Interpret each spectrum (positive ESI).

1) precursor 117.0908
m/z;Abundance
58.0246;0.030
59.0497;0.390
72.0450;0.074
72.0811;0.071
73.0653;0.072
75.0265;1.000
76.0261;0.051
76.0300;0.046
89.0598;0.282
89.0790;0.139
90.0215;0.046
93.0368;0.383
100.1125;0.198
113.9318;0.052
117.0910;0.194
Ion formula C6H13O2+; adduct and structure open. This scan alone may not settle the call. Some main peaks are unassigned, so the spectrum may be mixed. RT = 10.6 min

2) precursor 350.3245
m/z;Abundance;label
53.0225;0.053;
57.0706;0.303;C4H9+
71.0862;0.108;C5H11+
72.9167;0.063;
75.0269;0.090;
77.0235;0.434;C2H5O3+
85.1016;0.097;C6H13+
89.0600;1.000;
95.0340;0.149;C2H7O4+
101.8683;0.074;
133.0858;0.170;
151.0961;0.580;C6H15O4+
289.2195;0.108;
307.2316;0.123;
[M+NH4]+ of C19H40O4; a weak lead is 2-[2-(2-tridecoxyethoxy)ethoxy]ethanol, CCCCCCCCCCCCCOCCOCCOCCO or something close to it. RT = 10.6 min.
Chance of each structure for C19H40O4 [M+NH4]+: 2-[2-(2-tridecoxyethoxy)ethoxy]ethanol, CCCCCCCCCCCCCOCCOCCOCCO: 0.68; 2-[2-[2-(11-methyldodecoxy)ethoxy]ethoxy]ethanol, CC(C)CCCCCCCCCCOCCOCCOCCO: 0.04; other: 0.28

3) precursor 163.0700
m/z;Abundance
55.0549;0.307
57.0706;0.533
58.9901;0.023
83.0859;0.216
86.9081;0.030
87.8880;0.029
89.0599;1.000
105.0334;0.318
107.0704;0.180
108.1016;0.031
Small ions: 107.0704 C4H11O3+, 89.0599 C4H9O2+. RT = 10.6 min

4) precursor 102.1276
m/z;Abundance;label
58.0657;0.024;C3H8N+ (loss of C3H8)
60.0449;0.026;
61.0400;0.013;
66.9213;0.012;
69.8915;0.011;
74.0603;0.025;
74.0968;0.148;C4H12N+ (loss of C2H4)
79.8712;0.011;
102.1278;1.000;C6H16N+ precursor
Likely Triethylamine, CCN(CC)CC (C6H15N, [M+H]+). Class: Organonitrogen compounds. RT = 10.7 min.
Chance of each structure for C6H15N [M+H]+: Triethylamine, CCN(CC)CC: 0.80; other: 0.20

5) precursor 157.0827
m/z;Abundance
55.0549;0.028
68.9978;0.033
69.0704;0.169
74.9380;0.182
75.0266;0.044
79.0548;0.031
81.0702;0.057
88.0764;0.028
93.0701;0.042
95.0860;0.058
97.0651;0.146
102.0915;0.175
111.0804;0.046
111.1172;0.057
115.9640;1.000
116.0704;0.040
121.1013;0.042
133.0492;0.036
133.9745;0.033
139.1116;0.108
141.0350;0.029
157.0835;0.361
Ion formula C6H14NaO3+; adduct and structure open. Another ion of the same compound would help confirm this. Some main peaks are unassigned, so the spectrum may be mixed. RT = 10.7 min

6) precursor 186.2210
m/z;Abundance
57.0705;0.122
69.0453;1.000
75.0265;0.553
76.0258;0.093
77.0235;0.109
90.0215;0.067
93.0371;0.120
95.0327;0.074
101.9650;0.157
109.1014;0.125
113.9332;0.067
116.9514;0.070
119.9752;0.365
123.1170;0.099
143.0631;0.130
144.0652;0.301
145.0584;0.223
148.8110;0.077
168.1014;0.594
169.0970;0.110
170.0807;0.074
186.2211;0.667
Ion formula probably C12H28N+. This scan alone may not settle the call. Some main peaks are unassigned, so the spectrum may be mixed. RT = 10.7 min

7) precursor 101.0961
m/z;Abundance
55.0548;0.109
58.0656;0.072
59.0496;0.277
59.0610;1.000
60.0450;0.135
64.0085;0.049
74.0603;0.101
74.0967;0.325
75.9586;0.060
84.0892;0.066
Ion formula probably C6H13O+. This scan alone may not settle the call. Some main peaks are unassigned, so the spectrum may be mixed. RT = 10.7 min

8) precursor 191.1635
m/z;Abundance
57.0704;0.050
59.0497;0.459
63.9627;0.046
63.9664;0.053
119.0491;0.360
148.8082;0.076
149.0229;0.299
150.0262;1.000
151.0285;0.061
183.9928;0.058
Ion formula probably C10H23O3+. Some main peaks are unassigned, so the spectrum may be mixed. RT = 10.7 min

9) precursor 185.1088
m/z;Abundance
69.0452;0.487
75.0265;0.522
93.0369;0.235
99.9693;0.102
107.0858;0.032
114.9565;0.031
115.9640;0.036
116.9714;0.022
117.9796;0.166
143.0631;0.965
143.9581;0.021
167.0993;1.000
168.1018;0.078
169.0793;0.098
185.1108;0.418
Losses from the precursor: H2O to 167.0993, C3H6 to 143.0631. RT = 10.7 min

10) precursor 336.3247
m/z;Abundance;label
55.0549;0.092;C4H7+
67.0547;0.486;C5H7+
69.0705;0.463;C5H9+
71.0861;0.094;C5H11+
81.0702;0.891;C6H9+
83.0860;0.333;C6H11+
93.0705;0.092;C7H9+
95.0856;1.000;C7H11+
97.1015;0.312;C7H13+
100.0760;0.121;C5H10NO+
107.0857;0.130;C8H11+
109.1014;0.570;C8H13+
114.0913;0.096;C6H12NO+
119.0860;0.114;C9H11+
121.1011;0.151;C9H13+
123.1168;0.260;C9H15+
135.1169;0.254;C10H15+
147.1165;0.120;C11H15+
149.1319;0.099;C11H17+
161.1325;0.118;C12H17+
301.2894;0.148;C22H37+ (loss of H2O + NH3)
319.2993;0.234;C22H39O+ (loss of NH3)
Tentatively the lipid FA 22:2 amide (C22H41NO, [M+H]+). RT = 10.7 min

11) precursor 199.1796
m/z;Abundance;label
55.0550;0.068;C4H7+
55.9350;0.038;
69.0704;1.000;C5H9+
72.0449;0.046;C3H6NO+
74.0969;0.605;C4H12N+
81.0703;0.052;C6H9+
83.0860;0.060;C6H11+
93.0699;0.040;C7H9+
95.0858;0.067;C7H11+
96.9612;0.169;
100.0758;0.156;C5H10NO+ (loss of C6H13N)
111.1170;0.459;C8H15+ (loss of C3H8N2O)
114.9717;0.087;
117.9595;0.253;
121.1011;0.041;C9H13+ (loss of C2H10N2O)
128.9506;0.193;
135.9451;0.082;
136.8980;0.038;
158.1539;0.079;C9H20NO+ (loss of C2H3N)
158.9615;0.059;
189.2035;0.040;
199.1804;0.247;C11H23N2O+ precursor
Ion formula C11H23N2O+; adduct and structure open. This scan alone may not settle the call. RT = 10.8 min

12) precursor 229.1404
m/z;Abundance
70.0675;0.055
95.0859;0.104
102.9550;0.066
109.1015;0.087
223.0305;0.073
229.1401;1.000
Ion formula C10H22NaO4+; adduct and structure open. Another ion of the same compound would help confirm this. RT = 10.8 min

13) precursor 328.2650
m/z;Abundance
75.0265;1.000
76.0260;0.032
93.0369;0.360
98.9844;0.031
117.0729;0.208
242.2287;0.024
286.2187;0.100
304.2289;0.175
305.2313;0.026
Ranked ion formulas (unconfirmed): C19H38NOS+ (68% of fragment height). RT = 10.8 min

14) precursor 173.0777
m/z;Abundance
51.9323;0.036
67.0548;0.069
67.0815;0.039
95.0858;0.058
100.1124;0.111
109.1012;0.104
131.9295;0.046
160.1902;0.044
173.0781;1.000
Ion formula probably C6H14NaO4+. Another ion of the same compound would help confirm this. RT = 10.8 min

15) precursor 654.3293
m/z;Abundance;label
57.0704;0.056;C4H9+ (*C(C)(C)C)
59.0383;0.046;
63.9728;0.064;
271.0865;0.079;
296.9994;0.074;
337.0218;0.441;
393.0855;0.662;C15H23O8P2+
455.7474;0.071;
469.1147;0.238;C21H27O8P2+
516.8085;0.079;
525.1783;1.000;C25H35O8P2+
526.1852;0.236;C25H36O8P2+•
581.2392;0.951;C29H43O8P2+ (loss of C4H11N)
Likely CC(C)(C)c1ccc(OP2(=O)OCC3(CO2)COP(=O)(Oc2ccc(C(C)(C)C)cc2C(C)(C)C)OC3)c(C(C)(C)C)c1 (C33H50O8P2, [M+NH4]+). RT = 10.8 min.
Chance of each structure for C33H50O8P2 [M+NH4]+: CC(C)(C)c1ccc(OP2(=O)OCC3(CO2)COP(=O)(Oc2ccc(C(C)(C)C)cc2C(C)(C)C)OC3)c(C(C)(C)C)c1: 0.70; other: 0.30

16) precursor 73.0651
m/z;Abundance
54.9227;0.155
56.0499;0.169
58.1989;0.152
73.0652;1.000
Ion formula C4H9O+; adduct and structure open. This scan alone may not settle the call. RT = 10.8 min

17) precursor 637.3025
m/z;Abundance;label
57.0704;0.090;C4H9+
83.0496;0.074;C5H7O+
147.1168;0.116;C11H15+
239.0470;0.290;C11H12O4P+
275.2921;0.048;
337.0216;1.000;
393.0859;0.707;C15H23O8P2+
394.0915;0.053;
413.0574;0.055;C17H19O8P2+
419.9285;0.055;
428.8238;0.049;
461.3973;0.058;
469.1164;0.320;C21H27O8P2+
470.1223;0.073;
486.9486;0.054;
525.1818;0.577;C25H35O8P2+
581.2421;0.281;C29H43O8P2+ (loss of C4H8)
Tentatively CC(C)(C)c1ccc(OP2(=O)OCC3(CO2)COP(=O)(Oc2ccc(C(C)(C)C)cc2C(C)(C)C)OC3)c(C(C)(C)C)c1 (C33H50O8P2, [M+H]+). RT = 10.8 min.
Chance of each structure for C33H50O8P2 [M+H]+: CC(C)(C)c1ccc(OP2(=O)OCC3(CO2)COP(=O)(Oc2ccc(C(C)(C)C)cc2C(C)(C)C)OC3)c(C(C)(C)C)c1: 0.64; other: 0.36

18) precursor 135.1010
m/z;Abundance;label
73.0653;1.000;C4H9O+ (*CCOCC)
74.0687;0.027;
89.0600;0.215;C4H9O2+ (loss of C2H6O)
117.0914;0.026;
Likely 2-(2-Ethoxyethoxy)ethanol, CCOCCOCCO (C6H14O3, [M+H]+). RT = 10.8 min.
Chance of each structure for C6H14O3 [M+H]+: 2-(2-Ethoxyethoxy)ethanol, CCOCCOCCO: 0.80; other: 0.20

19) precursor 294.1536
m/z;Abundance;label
105.0183;0.044;C3H5O4+
115.0387;0.157;C5H7O3+
129.0181;0.163;C5H5O4+
133.0492;0.038;
157.0491;1.000;C7H9O4+
158.0526;0.041;
171.1372;0.030;
195.9165;0.024;
Likely Triethyl citrate, CCOC(=O)CC(O)(CC(=O)OCC)C(=O)OCC (C12H20O7, [M+NH4]+). RT = 10.8 min.
Chance of each structure for C12H20O7 [M+NH4]+: Triethyl citrate, CCOC(=O)CC(O)(CC(=O)OCC)C(=O)OCC: 0.88; other: 0.12

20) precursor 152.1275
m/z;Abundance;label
59.0496;0.137;C3H7O+ (loss of C3H11NO2)
73.0653;1.000;C4H9O+ (loss of C2H9NO2)
74.0686;0.029;
80.0296;0.026;
88.0047;0.245;
89.0021;0.123;
89.0601;0.503;C4H9O2+ (loss of C2H9NO)
93.0698;0.030;
97.0098;0.172;
98.0077;0.043;
100.0144;0.054;
111.0441;0.052;
111.0807;0.030;
115.9640;0.224;
117.0912;0.147;C6H13O2+ (loss of H2O + NH3)
117.9597;0.110;
125.0598;0.051;
128.9174;0.031;
133.9743;0.112;
135.0799;0.031;
135.1012;0.417;C6H15O3+ (loss of NH3)
138.9799;0.050;
Tentatively 2-(2-Ethoxyethoxy)ethanol, CCOCCOCCO (C6H14O3, [M+NH4]+). RT = 10.9 min.
Chance of each structure for C6H14O3 [M+NH4]+: 2-(2-Ethoxyethoxy)ethanol, CCOCCOCCO: 0.65; other: 0.35

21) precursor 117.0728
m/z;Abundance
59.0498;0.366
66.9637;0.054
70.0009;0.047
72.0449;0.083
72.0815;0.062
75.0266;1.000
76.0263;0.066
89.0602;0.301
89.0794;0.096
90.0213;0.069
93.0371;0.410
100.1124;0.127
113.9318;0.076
Losses from the precursor: C3H6 to 75.0266. RT = 10.9 min

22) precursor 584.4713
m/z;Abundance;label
57.0704;0.096;C4H9+
64.9887;0.046;
69.0704;0.058;C5H9+
71.0860;0.126;C5H11+
75.0267;0.069;
85.1015;0.068;C6H13+
89.0600;1.000;C4H9O2+
117.0734;0.058;
133.0856;0.391;C6H13O3+
206.0452;0.064;
219.1744;0.245;C15H23O+
505.4038;0.076;
[M+NH4]+ of C30H62O9; a weak lead is CCCCCCCCCCCCCCOCCOCCOCCOCCOCCOCCOCCOCCO or something close to it. RT = 10.9 min.
Chance of each structure for C30H62O9 [M+NH4]+: CCCCCCCCCCCCCCOCCOCCOCCOCCOCCOCCOCCOCCO: 0.57; other: 0.43

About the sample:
Organisms in the study include: Bacteria, Fungi
Instrument: Q Exactive Plus
Preparation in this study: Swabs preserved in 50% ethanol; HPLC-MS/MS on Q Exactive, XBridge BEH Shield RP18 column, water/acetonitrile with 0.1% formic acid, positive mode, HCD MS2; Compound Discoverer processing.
Material: building material coupon swab
Setting: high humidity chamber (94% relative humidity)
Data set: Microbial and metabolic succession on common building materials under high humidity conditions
Keywords: metabolomics, built environment
Accession: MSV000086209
